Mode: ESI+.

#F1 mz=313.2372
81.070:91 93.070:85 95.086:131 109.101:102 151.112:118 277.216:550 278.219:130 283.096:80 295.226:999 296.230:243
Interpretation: Ion C18H33O4+, likely [M+H]+ of C18H32O4; structure open. Confidence 0.82. It comes off at 4.8 min.
Assigned peaks: m/z 295.226 C18H31O3+ (loss of H2O) | m/z 277.216 C18H29O2+ (loss of 2 H2O) | m/z 151.112 C10H15O+ | m/z 109.101 C8H13+ | m/z 95.086 C7H11+ | m/z 93.070 C7H9+ | m/z 81.070 C6H9+

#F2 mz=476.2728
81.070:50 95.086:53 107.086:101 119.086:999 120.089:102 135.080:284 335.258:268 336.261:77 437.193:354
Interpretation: By mass alone: 135.080 C9H11O+, 119.086 C9H11+, 107.086 C8H11+, 95.086 C7H11+. It comes off at 4.8 min.

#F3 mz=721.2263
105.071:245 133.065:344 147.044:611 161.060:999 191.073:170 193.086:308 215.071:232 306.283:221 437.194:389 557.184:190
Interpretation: [M+Na]+ of C39H38O12; best candidate, uncertain: Dadahol A, COc1cc(C(O)C(COC(=O)C=Cc2ccc(O)cc2)Oc2c(OC)cc(C=CCOC(=O)C=Cc3ccc(O)cc3)cc2OC)ccc1O. Confidence 0.65. It comes off at 4.8 min.
Ranked candidates for C39H38O12 [M+Na]+: Dadahol A, COc1cc(C(O)C(COC(=O)C=Cc2ccc(O)cc2)Oc2c(OC)cc(C=CCOC(=O)C=Cc3ccc(O)cc3)cc2OC)ccc1O: 65% | COc1cc(C(OC(=O)C=Cc2ccc(O)cc2)C(COC(=O)C=Cc2ccc(O)cc2)Oc2c(OC)cc(C=CCO)cc2OC)ccc1O (in silico): 3% | something else: 32%
Assigned peaks: m/z 437.194 C24H30NaO6+ | m/z 215.071 C13H11O3+ | m/z 193.086 C11H13O3+ | m/z 161.060 C10H9O2+ | m/z 147.044 C9H7O2+ | m/z 133.065 C9H9O+

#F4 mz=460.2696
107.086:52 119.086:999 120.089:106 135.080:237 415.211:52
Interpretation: Ion C26H38NO6+, likely [M+NH4]+ of C26H34O6; structure open. This scan alone may not settle the call. Confidence 0.76. It comes off at 4.8 min.
Assigned peaks: m/z 415.211 C24H31O6+ (loss of C2H7N) | m/z 135.080 C9H11O+ | m/z 119.086 C9H11+ | m/z 107.086 C8H11+

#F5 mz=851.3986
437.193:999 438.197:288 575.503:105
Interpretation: Tentative composition C48H60NaO12+. Confidence 0.56. It comes off at 4.8 min.
Assigned peaks: m/z 437.193 C24H30NaO6+

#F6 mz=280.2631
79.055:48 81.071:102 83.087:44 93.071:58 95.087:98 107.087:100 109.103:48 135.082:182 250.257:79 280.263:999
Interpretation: Tentative composition C18H34NO+. This ion alone may not settle the call. It comes off at 4.8 min.

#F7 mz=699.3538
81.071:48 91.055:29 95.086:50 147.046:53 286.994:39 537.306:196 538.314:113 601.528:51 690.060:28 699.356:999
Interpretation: Tentative composition C33H56NaO14+. Confidence 0.66. It comes off at 4.9 min.
Assigned peaks: m/z 699.356 precursor | m/z 538.314 C29H46O9+• | m/z 95.086 C7H11+ | m/z 91.055 C7H7+ | m/z 81.071 C6H9+

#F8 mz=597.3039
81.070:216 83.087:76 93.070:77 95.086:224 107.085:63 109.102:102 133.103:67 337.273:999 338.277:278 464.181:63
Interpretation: Tentatively the lipid LPI 18:2 (C27H49O12P, [M+H]+). This scan alone may not settle the call. Confidence 0.55. It comes off at 4.9 min.
Assigned peaks: m/z 337.273 C21H37O3+ | m/z 107.085 C8H11+ | m/z 95.086 C7H11+ | m/z 93.070 C7H9+ | m/z 83.087 C6H11+ | m/z 81.070 C6H9+

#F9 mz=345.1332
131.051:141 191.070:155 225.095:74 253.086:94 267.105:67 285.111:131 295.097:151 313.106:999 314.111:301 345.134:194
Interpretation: Precursor loses CH4O to 313.106, C2H4O2 to 285.111. It comes off at 4.9 min.

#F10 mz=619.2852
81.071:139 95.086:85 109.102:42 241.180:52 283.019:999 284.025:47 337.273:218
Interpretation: Likely the lipid LPI 18:2 (C27H49O12P, [M+Na]+). Confidence 0.90. It comes off at 4.9 min.
Assigned peaks: m/z 283.019 C6H13NaO9P+ | m/z 241.180 C14H25O3+ | m/z 109.102 C8H13+ | m/z 95.086 C7H11+ | m/z 81.071 C6H9+

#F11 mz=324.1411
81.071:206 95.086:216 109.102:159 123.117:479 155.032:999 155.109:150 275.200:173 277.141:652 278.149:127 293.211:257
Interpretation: Ion C14H23NNaO6+, likely [M+Na]+ of C14H23NO6; structure open. Confidence 0.80. It comes off at 4.9 min.
Assigned peaks: m/z 155.032 C5H8NaO4+ | m/z 123.117 C9H15+ | m/z 95.086 C7H11+ | m/z 81.071 C6H9+

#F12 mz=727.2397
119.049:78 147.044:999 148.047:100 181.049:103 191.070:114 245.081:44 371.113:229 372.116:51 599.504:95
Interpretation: Tentative composition C40H39O13+. Confidence 0.77. It comes off at 4.9 min.
Assigned peaks: m/z 371.113 C20H19O7+ | m/z 245.081 C14H13O4+ | m/z 191.070 C11H11O3+ | m/z 181.049 C9H9O4+ | m/z 147.044 C9H7O2+ | m/z 119.049 C8H7O+

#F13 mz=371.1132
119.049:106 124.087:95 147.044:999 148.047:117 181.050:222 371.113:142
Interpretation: Ion C20H19O7+, likely [M+H]+ of C20H18O7; structure open. Confidence 0.75. It comes off at 4.9 min.
Ranked candidates for C20H18O7 [M+H]+: COc1cc(C=CC(=O)OC(=O)C=Cc2ccc(O)cc2)cc(OC)c1O: 11% | COc1cc(C=CC(=O)Oc2ccc(C=CC(=O)O)cc2)cc(OC)c1O (in silico): 5% | COc1cc(C=CC(=O)O)cc(OC)c1OC(=O)C=Cc1ccc(O)cc1 (in silico): 3% | something else: 81%
Assigned peaks: m/z 371.113 precursor | m/z 181.050 C9H9O4+ | m/z 147.044 C9H7O2+ | m/z 119.049 C8H7O+

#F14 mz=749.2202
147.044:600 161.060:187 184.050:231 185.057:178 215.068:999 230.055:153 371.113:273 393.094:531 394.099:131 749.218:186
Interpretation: Ion C40H38NaO13+, likely [M+Na]+ of C40H38O13; structure open. Confidence 0.81. It comes off at 4.9 min.
Assigned peaks: m/z 749.218 precursor | m/z 393.094 C20H18NaO7+ | m/z 371.113 C20H19O7+ | m/z 230.055 C11H11NaO4+• | m/z 215.068 C11H12NaO3+ | m/z 185.057 C10H10NaO2+ | m/z 184.050 C10H9NaO2+• | m/z 161.060 C10H9O2+ | m/z 147.044 C9H7O2+

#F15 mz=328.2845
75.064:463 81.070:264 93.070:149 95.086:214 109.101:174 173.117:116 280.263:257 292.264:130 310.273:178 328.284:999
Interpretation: Ion formula C19H38NO3+; adduct and structure open. This scan alone may not settle the call. Confidence 0.97. It comes off at 4.9 min.
Assigned peaks: m/z 328.284 precursor | m/z 310.273 C19H36NO2+ (loss of H2O) | m/z 292.264 C19H34NO+ (loss of 2 H2O) | m/z 280.263 C18H34NO+ (loss of CH4O2) | m/z 173.117 C9H17O3+ | m/z 109.101 C8H13+ | m/z 95.086 C7H11+ | m/z 93.070 C7H9+ | m/z 81.070 C6H9+

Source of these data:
Organism: Zea mays with Bacillus subtilis
Mass spectrometer: Q-Exactive
Study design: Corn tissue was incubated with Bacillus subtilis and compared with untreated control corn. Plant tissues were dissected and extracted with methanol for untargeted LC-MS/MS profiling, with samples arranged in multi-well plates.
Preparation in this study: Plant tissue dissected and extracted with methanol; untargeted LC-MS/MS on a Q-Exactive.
Treatment: Bacillus subtilis inoculation
Material: corn plant tissue
Extract: methanol
Dataset: Corn-Bacillus Interaction V
Tags: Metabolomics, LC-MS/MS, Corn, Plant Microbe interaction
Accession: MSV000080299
